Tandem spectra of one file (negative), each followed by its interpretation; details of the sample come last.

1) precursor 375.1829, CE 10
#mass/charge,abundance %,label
375.182,100,precursor
360.158,1,
343.155,16,C20H23O5-
331.192,1,C20H27O4-
311.130,2,C19H19O4-
306.920,2,
299.166,1,C19H23O3-
238.932,3,
170.871,1,
102.957,2,
-> Best ion formula, uncertain: C21H27O6-.

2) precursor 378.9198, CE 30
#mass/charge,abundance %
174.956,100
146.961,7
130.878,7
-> Reads as inorganic or metal-containing ion.

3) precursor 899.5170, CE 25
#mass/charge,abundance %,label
450.257,6,
449.254,100,C25H37O7-
-> Best ion formula, uncertain: C50H75O14-.

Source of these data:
Species named by the depositors: Homo sapiens
Project: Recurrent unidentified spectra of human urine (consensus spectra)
